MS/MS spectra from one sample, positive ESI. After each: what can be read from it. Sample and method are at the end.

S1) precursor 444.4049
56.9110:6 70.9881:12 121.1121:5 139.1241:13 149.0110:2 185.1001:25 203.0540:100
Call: Ion formula probably C26H54NO4+. Some main peaks are unassigned, so the spectrum may be mixed. Retention time: 52.1 min.

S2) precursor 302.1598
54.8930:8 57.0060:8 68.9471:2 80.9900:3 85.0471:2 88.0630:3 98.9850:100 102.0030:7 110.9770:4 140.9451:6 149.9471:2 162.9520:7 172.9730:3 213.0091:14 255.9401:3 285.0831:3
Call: Ion formula probably C14H24NO6+. A better scan would help confirm this. Some main peaks are unassigned, so the spectrum may be mixed. Retention time: 52.1 min.

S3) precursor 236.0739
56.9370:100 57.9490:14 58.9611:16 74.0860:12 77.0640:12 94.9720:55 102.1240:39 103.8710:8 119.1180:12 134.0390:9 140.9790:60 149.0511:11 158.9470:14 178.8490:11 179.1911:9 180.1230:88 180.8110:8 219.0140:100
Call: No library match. No confident formula. Retention time: 52.1 min.

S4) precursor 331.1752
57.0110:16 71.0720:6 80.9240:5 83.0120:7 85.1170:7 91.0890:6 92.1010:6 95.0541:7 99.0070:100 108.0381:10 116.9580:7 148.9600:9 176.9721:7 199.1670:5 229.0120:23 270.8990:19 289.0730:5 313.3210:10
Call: Ion formula probably C16H27O7+. Confidence 0.57. Retention time: 52.1 min.
Assigned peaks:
m/z 83.0120 C4H3O2+
m/z 99.0070 C4H3O3+

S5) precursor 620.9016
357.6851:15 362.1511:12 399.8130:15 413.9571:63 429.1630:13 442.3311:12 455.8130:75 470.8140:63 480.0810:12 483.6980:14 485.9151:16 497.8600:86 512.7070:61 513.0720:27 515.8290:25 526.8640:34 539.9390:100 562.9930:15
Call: Reads as inorganic or metal-containing ion. Confidence 0.65. Retention time: 52.1 min.

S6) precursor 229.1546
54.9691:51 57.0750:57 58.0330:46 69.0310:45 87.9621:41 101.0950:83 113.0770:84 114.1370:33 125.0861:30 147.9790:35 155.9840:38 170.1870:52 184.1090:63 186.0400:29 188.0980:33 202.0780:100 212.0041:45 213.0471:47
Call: Ion formula probably C11H21N2O3+. A better scan would help confirm this. Some main peaks are unassigned, so the spectrum may be mixed. Retention time: 52.1 min.

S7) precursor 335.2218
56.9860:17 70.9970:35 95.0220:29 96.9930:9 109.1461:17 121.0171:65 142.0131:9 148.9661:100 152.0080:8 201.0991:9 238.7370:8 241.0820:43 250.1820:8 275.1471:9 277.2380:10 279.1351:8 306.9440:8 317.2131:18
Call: Ion formula probably C20H31O4+. Retention time: 52.1 min.

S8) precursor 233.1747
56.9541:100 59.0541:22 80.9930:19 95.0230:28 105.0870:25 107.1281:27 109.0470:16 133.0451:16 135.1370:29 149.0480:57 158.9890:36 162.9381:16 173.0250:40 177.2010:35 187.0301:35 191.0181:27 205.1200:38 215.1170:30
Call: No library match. No confident formula. Retention time: 52.1 min.

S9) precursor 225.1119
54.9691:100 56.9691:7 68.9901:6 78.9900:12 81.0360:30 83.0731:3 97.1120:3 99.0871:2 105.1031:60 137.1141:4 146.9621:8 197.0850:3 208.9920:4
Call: Composition C12H17O4+; not identified further. A better scan would help confirm this. Some main peaks are unassigned, so the spectrum may be mixed. Retention time: 52.2 min.

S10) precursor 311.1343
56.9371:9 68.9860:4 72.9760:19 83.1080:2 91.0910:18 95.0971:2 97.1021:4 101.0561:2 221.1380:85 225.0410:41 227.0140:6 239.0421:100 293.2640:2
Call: Reads as siloxane background ion. A better scan would help confirm this. Confidence 0.93. Retention time: 52.2 min.

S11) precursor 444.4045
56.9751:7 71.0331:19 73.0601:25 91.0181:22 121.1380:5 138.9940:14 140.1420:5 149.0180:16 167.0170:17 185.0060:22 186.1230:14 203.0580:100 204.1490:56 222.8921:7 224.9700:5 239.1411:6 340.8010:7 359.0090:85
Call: Ion formula probably C26H54NO4+. Retention time: 52.2 min.

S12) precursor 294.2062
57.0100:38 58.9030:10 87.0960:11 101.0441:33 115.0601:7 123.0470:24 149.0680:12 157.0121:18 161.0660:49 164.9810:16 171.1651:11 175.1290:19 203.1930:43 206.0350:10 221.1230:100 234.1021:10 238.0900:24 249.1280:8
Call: Ion formula probably C17H28NO3+. Some main peaks are unassigned, so the spectrum may be mixed. Retention time: 52.2 min.

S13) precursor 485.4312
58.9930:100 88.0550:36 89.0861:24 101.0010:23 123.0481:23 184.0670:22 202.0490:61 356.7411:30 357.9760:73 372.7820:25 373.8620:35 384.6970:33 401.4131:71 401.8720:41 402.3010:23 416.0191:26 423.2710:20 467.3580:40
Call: Ion formula probably C28H57N2O4+. Another ion of the same compound would help confirm this. Retention time: 52.2 min.

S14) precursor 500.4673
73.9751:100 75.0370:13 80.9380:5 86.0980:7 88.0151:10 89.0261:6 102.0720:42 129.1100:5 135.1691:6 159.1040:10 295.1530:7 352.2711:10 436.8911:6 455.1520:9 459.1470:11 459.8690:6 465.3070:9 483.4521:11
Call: Ion formula probably C30H62NO4+. Some main peaks are unassigned, so the spectrum may be mixed. Retention time: 52.2 min.

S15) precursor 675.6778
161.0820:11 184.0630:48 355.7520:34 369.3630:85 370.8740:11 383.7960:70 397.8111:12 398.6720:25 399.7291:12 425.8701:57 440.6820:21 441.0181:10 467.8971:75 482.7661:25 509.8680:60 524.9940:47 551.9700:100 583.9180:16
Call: Reads as inorganic or metal-containing ion. Confidence 0.65. Retention time: 52.2 min.

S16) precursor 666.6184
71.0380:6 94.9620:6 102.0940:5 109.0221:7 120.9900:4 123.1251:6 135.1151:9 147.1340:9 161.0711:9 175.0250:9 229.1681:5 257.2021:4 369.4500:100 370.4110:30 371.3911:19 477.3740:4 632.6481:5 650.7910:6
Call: Ion formula probably C45H80NO2+. Some main peaks are unassigned, so the spectrum may be mixed. Retention time: 52.2 min.

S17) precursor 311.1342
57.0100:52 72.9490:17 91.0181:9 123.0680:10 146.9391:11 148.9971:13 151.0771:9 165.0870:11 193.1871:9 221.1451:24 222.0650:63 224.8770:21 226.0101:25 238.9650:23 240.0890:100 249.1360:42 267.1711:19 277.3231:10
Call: Reads as siloxane background ion. A better scan would help confirm this. Confidence 0.93. Retention time: 52.2 min.

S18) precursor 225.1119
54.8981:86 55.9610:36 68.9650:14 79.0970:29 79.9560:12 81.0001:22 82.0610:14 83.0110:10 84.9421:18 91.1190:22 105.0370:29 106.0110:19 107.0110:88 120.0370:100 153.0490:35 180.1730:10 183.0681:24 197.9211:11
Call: Composition C12H17O4+; not identified further. A better scan would help confirm this. Some main peaks are unassigned, so the spectrum may be mixed. Retention time: 52.2 min.

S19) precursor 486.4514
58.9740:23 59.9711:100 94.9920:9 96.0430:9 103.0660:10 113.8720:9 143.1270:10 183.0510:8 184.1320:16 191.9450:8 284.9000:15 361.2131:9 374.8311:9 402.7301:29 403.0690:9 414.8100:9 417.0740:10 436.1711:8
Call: Ion formula probably C29H60NO4+. Some main peaks are unassigned, so the spectrum may be mixed. Retention time: 52.2 min.

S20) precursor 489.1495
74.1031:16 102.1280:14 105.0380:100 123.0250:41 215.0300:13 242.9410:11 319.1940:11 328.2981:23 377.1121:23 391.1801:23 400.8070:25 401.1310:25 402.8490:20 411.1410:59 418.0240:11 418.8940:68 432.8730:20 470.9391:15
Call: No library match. No confident formula. Retention time: 52.2 min.

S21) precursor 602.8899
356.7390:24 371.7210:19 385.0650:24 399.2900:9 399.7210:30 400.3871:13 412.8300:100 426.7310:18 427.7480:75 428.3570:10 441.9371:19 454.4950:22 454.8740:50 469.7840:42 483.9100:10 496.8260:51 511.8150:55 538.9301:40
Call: Reads as inorganic or metal-containing ion. Confidence 0.65. Retention time: 52.2 min.

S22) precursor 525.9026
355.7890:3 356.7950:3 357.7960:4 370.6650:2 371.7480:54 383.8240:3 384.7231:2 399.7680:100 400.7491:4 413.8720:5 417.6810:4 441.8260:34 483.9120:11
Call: Reads as inorganic or metal-containing ion. Confidence 0.65. Retention time: 52.2 min.

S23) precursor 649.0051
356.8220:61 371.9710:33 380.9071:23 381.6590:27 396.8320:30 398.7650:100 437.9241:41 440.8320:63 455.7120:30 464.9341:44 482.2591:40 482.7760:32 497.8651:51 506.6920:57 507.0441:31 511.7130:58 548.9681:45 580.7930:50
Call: Reads as inorganic or metal-containing ion. Confidence 0.65. Retention time: 52.2 min.

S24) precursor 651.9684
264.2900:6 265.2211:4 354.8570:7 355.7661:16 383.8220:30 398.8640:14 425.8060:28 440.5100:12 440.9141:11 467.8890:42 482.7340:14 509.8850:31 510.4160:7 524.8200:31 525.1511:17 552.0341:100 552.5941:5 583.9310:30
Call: Reads as inorganic or metal-containing ion. Confidence 0.65. Retention time: 52.2 min.

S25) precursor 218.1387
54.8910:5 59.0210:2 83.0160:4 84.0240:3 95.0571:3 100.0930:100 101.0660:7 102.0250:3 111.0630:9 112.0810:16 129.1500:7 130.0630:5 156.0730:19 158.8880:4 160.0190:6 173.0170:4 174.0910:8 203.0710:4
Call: Ion formula probably C10H20NO4+. Some main peaks are unassigned, so the spectrum may be mixed. Retention time: 52.2 min.

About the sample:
Sample origin: Homo sapiens
Instrument: Orbitrap Eclipse
Run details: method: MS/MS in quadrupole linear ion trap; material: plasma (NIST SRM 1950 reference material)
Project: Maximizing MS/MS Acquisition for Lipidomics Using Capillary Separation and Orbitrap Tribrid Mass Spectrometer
